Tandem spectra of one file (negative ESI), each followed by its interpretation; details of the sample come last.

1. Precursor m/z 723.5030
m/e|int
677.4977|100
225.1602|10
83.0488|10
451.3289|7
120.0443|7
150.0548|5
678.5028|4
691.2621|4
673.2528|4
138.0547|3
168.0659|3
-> No formula scored well. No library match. Collision energy 27.5.

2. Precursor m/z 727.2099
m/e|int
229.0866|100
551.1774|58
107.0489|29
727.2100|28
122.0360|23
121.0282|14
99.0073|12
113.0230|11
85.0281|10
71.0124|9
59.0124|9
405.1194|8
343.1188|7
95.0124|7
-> Low-mass fragments fit 122.0360 C5H4N3O-. Formula candidates: C33H35N4O15- 0.14. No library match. Collision energy 27.5.

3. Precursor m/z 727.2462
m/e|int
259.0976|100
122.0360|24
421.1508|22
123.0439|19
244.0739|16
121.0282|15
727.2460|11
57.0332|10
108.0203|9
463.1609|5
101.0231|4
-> Low-mass fragments fit 122.0360 C5H4N3O-, 108.0203 C4H2N3O-. No formula scored well. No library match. Collision energy 27.5.

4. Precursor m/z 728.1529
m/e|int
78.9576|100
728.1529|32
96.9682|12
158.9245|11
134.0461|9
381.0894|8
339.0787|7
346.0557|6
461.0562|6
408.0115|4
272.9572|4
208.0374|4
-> Likely formula C23H37N7O14P2S ([M-H]-, ion C23H36N7O14P2S-). Collision energy 27.5.

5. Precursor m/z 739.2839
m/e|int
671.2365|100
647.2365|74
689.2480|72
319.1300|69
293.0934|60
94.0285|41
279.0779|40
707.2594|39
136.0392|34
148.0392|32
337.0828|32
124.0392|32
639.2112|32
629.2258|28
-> Losses from the precursor: CH4O to 707.2594. No formula scored well. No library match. Collision energy 27.5.

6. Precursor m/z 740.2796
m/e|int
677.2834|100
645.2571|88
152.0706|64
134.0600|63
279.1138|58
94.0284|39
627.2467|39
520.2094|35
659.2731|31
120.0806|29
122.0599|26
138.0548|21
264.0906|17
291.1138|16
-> No formula scored well. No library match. Collision energy 27.5.

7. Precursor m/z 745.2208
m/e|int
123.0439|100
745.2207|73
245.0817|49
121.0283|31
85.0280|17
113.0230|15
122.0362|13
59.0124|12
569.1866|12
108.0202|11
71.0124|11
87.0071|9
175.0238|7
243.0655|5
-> Low-mass fragments fit 122.0362 C5H4N3O-, 108.0202 C4H2N3O-. Formula candidates: C33H37N4O16- 0.10. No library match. Collision energy 27.5.

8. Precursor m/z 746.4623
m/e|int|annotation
746.4623|100|precursor
267.1966|99|C16H27O3-
293.1760|47|C17H25O4-
311.1868|40|C17H27O5-
255.2330|35|C16H31O2-
78.9576|32|
275.1652|15|C17H23O3-
140.0104|14|
249.1860|10|C16H25O2-
196.0371|10|
490.2215|6|C22H37NO9P-
152.9948|5|
121.9999|3|
-> Ion formula probably C38H69NO11P-. Collision energy 27.5.

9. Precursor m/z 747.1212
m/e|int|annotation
285.0406|100|C15H9O6-
461.0729|34|C21H17O12-
133.0284|8|
151.0024|5|
286.0445|4|
-> Ion formula probably C36H27O18-. Confidence 0.66. Collision energy 27.5.

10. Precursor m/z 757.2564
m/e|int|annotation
289.1083|100|C16H17O5-
274.0849|34|C15H14O5-•
243.0661|21|C14H11O4-
57.0332|12|
99.0437|7|
125.0232|7|
451.1614|7|C22H27O10-
229.0500|7|
244.0737|5|
101.0230|5|
757.2548|4|precursor
228.0429|3|
-> Ion formula probably C34H45O19-. Confidence 0.79. Collision energy 27.5.

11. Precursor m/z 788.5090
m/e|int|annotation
255.2329|100|C16H31O2-
293.1760|99|C17H25O4-
788.5093|49|precursor
78.9576|33|
249.1856|29|
275.1651|20|C17H23O3-
122.9839|20|
325.2018|19|
729.4365|16|C38H66O11P- (C3H9N lost)
167.1433|13|
281.2128|12|C17H29O3-
307.1909|10|
267.1963|9|
168.0423|8|
-> Ion formula probably C41H75NO11P-. Collision energy 27.5.

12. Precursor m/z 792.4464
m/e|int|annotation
267.1967|100|C16H27O3-
792.4467|76|precursor
293.1761|53|C17H25O4-
311.1864|50|C17H27O5-
78.9576|38|
140.0106|16|
275.1656|13|C17H23O3-
249.1860|11|C16H25O2-
196.0373|11|C9H8O5-•
152.9946|9|
490.2197|8|
498.2659|5|
301.2187|4|C20H29O2-
167.1435|4|
-> Ion formula probably C42H67NO11P-. Confidence 0.59. Collision energy 27.5.

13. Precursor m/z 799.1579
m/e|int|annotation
285.0406|100|C15H9O6-
461.0728|33|C21H17O12-
399.0723|11|C20H15O9-
284.0329|6|
133.0281|5|
623.1249|4|
327.0514|4|
151.0026|4|
-> Tentatively O=C(O)C1OC(Oc2cc(O)c3c(=O)cc(-c4ccc(OC5OC(C(=O)O)C(O)C(O)C5O)c(OC5OC(CO)C(O)C(O)C5O)c4)oc3c2)C(O)C(O)C1O or a related isomer (C33H36O23, [M-H]-). Likely class: Flavonoids. Confidence 0.52. Collision energy 27.5.

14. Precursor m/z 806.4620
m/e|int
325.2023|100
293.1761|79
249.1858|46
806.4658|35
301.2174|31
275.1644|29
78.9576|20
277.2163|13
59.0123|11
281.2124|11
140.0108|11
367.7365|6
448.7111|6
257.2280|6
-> No formula scored well. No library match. Collision energy 27.5.

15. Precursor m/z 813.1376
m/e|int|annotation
285.0406|100|C15H9O6-
461.0731|32|C21H17O12-
637.1062|12|C27H25O18-
133.0282|5|
151.0024|4|
-> Likely formula C33H34O24 ([M-H]-, ion C33H33O24-). Confidence 0.85. Collision energy 27.5.
Chance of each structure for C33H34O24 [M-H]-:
- 16% O=C(O)C1OC(Oc2ccc(-c3cc(=O)c4c(O)cc(OC5OC(C(=O)O)C(O)C(O)C5OC5OC(C(=O)O)C(O)C(O)C5O)cc4o3)cc2O)C(O)C(O)C1O
- 84% not listed

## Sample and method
Species named by the depositors: Marchantia polymorpha
Instrument: Q Exactive
Title: Reference metabolome of Marchantia polymorpha, several tissues, redundant spectra removed
